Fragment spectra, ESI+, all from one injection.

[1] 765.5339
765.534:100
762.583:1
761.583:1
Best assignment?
Ion formula probably C38H78NaO13+. This ion alone may not settle the call. RT 7.0 min.

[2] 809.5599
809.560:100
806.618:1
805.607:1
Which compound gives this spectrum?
Ion formula probably C40H82NaO14+. This ion alone may not settle the call. RT 7.0 min.

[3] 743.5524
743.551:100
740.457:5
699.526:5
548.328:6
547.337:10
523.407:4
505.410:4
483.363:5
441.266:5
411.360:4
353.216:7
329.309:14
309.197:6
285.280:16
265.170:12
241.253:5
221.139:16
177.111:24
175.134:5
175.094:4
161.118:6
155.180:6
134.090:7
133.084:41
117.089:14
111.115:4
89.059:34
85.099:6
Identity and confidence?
Ion formula probably C38H79O13+. This scan alone may not settle the call. RT 7.0 min.

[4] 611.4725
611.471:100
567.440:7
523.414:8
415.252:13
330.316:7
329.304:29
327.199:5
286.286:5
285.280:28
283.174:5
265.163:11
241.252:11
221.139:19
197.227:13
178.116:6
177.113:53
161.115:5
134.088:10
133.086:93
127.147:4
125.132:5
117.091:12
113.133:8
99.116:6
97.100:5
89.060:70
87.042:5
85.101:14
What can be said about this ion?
[M+H]+ of C32H66O10; probably CCCCCCCCCCCCCCOCCOCCOCCOCCOCCOCCOCCOCCOCCO or a near isomer. RT 7.1 min.
Possible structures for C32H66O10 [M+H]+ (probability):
- CCCCCCCCCCCCCCOCCOCCOCCOCCOCCOCCOCCOCCOCCO 0.71
- not listed 0.29
Peak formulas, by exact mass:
- m/z 85.101 C6H13+
- m/z 89.060 C4H9O2+
- m/z 113.133 C8H17+
- m/z 117.091 C6H13O2+
- m/z 125.132 C9H17+
- m/z 133.086 C6H13O3+
- m/z 197.227 C14H29+
- m/z 241.252 C16H33O+
- m/z 265.163 C12H25O6+
- m/z 283.174 C12H27O7+
- m/z 327.199 C14H31O8+
- m/z 329.304 C20H41O3+
- m/z 415.252 C18H39O10+
- m/z 611.471 C32H67O10+ (precursor)

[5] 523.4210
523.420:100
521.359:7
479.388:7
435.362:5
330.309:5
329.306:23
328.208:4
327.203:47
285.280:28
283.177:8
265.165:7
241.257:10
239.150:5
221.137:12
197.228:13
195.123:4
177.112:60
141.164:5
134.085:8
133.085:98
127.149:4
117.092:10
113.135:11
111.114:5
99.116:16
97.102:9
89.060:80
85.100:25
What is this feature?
Likely formula C28H58O8 ([M+H]+, ion C28H59O8+). This scan alone may not settle the call. RT 7.1 min.
Possible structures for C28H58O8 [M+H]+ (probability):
- CCCCCCCCCCCCCCOCCOCCOCCOCCOCCOCCOCCO 0.35
- CCCCCCCCOCCOCCOCCOCCOCCOCCOCCOCCCCCC 0.04
- not listed 0.61
Peak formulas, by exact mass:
- m/z 85.100 C6H13+
- m/z 97.102 C7H13+
- m/z 127.149 C9H19+
- m/z 141.164 C10H21+
- m/z 195.123 C8H19O5+
- m/z 329.306 C20H41O3+
- m/z 523.420 C28H59O8+ (precursor)

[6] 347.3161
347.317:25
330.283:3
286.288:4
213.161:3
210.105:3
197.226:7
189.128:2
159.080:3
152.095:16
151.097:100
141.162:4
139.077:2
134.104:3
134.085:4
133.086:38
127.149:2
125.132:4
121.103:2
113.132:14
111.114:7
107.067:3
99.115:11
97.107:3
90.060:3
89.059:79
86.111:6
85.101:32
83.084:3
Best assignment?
[M+H]+ of C20H42O4; probably 2-[2-(2-tetradecoxyethoxy)ethoxy]ethanol, CCCCCCCCCCCCCCOCCOCCOCCO or a near isomer. RT 7.2 min.
Possible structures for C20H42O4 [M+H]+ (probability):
- 2-[2-(2-tetradecoxyethoxy)ethoxy]ethanol, CCCCCCCCCCCCCCOCCOCCOCCO 0.70
- not listed 0.30
Peak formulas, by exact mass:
- m/z 85.101 C6H13+
- m/z 113.132 C8H17+
- m/z 151.097 C6H15O4+
- m/z 197.226 C14H29+
- m/z 347.317 C20H43O4+ (precursor)

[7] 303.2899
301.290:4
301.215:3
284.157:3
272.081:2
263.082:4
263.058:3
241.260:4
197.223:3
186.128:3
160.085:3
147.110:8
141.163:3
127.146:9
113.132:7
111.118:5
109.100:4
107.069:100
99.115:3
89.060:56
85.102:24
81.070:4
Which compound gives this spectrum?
Ion formula probably C18H39O3+. This scan alone may not settle the call. RT 7.2 min.
Possible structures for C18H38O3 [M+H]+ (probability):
- 2-(2-tetradecoxyethoxy)ethanol, CCCCCCCCCCCCCCOCCOCCO 0.10
- 2-methoxy-3-tetradecoxypropan-1-ol, CCCCCCCCCCCCCCOCC(CO)OC 0.06
- 2-(2-tetradecan-4-yloxyethoxy)ethanol, CCCCCCCCCCC(CCC)OCCOCCO 0.05
- 2-(2-tetradecan-7-yloxyethoxy)ethanol, CCCCCCCC(CCCCCC)OCCOCCO 0.03
- 2-[2-(8-ethyldodecan-6-yloxy)ethoxy]ethanol, CCCCCC(CC(CC)CCCC)OCCOCCO 0.03
- not listed 0.73
Peak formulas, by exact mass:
- m/z 107.069 C4H11O3+
- m/z 113.132 C8H17+

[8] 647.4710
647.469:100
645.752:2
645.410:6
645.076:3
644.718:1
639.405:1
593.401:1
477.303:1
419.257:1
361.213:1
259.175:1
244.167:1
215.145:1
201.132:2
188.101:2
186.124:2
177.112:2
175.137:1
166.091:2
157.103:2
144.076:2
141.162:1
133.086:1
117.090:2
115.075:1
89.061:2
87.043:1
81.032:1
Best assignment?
Small ions: 144.076 C5H10N3O2+, 133.086 C6H13O3+, 115.075 C6H11O2+, 87.043 C4H7O2+. RT 7.2 min.

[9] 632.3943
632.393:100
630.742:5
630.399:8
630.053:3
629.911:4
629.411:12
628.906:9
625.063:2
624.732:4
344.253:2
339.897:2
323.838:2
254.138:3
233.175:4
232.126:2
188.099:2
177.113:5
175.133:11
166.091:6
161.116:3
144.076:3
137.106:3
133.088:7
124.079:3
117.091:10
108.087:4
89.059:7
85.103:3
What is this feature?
Small ions: 144.076 C5H10N3O2+, 117.091 C6H13O2+, 89.059 C4H9O2+. RT 7.2 min.

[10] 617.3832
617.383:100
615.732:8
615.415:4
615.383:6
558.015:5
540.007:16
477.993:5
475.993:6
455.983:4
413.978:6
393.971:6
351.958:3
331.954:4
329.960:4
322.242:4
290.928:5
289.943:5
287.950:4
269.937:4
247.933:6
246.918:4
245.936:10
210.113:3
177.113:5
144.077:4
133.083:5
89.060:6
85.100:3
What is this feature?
Small ions: 89.060 C4H9O2+. RT 7.2 min.

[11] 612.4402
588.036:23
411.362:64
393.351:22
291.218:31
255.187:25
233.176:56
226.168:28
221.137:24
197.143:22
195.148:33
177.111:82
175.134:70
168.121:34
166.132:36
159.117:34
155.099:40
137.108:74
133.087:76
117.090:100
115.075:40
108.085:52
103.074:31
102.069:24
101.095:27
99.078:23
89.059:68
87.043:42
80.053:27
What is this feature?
Small ions: 159.117 C12H15+, 137.108 C8H13N2+, 115.075 C6H11O2+, 89.059 C4H9O2+. RT 7.2 min.

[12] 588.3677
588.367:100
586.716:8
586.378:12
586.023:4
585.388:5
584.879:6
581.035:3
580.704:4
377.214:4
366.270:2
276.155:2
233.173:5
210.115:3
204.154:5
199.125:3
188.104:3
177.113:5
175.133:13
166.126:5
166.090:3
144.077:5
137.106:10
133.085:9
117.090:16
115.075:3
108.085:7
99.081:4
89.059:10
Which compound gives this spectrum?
Small ions: 137.106 C8H13N2+, 99.081 C6H11O+, 89.059 C4H9O2+. RT 7.3 min.

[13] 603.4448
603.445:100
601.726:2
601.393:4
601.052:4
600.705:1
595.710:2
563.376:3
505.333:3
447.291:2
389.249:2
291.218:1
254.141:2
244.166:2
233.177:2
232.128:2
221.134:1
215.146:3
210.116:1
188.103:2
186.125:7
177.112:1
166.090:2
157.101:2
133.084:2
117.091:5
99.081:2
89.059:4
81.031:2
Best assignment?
Ion formula probably C31H64NaO9+. RT 7.3 min.

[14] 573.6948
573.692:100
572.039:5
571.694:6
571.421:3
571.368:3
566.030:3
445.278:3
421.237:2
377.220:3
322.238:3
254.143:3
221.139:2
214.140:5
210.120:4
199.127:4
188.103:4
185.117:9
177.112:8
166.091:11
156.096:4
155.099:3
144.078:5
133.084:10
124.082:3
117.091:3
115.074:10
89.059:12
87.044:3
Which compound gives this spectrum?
Small ions: 89.059 C4H9O2+, 87.044 C4H7O2+. RT 7.3 min.

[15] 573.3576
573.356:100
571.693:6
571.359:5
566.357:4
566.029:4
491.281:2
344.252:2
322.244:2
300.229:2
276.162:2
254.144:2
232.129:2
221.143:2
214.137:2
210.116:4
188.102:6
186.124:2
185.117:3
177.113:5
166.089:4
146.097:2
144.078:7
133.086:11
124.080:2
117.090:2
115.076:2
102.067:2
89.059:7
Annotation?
Small ions: 146.097 C10H12N+, 133.086 C6H13O3+. RT 7.3 min.

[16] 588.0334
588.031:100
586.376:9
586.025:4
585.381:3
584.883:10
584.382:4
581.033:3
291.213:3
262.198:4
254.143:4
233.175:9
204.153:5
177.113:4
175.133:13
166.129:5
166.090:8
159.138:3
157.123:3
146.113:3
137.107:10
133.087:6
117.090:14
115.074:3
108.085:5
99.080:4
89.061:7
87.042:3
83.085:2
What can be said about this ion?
Small ions: 159.138 C9H19O2+, 137.107 C8H13N2+, 83.085 C6H11+. RT 7.3 min.

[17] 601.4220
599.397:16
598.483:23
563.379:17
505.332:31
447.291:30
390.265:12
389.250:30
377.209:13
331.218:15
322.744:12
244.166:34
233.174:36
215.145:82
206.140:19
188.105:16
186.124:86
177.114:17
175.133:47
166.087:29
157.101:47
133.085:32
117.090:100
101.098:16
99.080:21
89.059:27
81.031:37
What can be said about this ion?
Small ions: 157.101 C12H13+, 99.080 C6H11O+, 89.059 C4H9O2+. RT 7.3 min.

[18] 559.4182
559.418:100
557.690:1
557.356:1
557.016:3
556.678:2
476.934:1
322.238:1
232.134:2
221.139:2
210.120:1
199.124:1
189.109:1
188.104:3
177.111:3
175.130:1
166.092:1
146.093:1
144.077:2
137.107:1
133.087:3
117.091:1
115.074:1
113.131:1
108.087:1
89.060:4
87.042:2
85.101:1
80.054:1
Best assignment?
Ion formula probably C29H60NaO8+. This scan alone may not settle the call. RT 7.3 min.

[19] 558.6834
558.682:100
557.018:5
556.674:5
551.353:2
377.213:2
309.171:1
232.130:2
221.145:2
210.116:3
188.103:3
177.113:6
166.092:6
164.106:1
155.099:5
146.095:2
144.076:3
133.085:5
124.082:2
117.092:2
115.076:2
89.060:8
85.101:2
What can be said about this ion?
Small ions: 144.076 C5H10N3O2+, 115.076 C6H11O2+, 89.060 C4H9O2+, 85.101 C6H13+. RT 7.3 min.
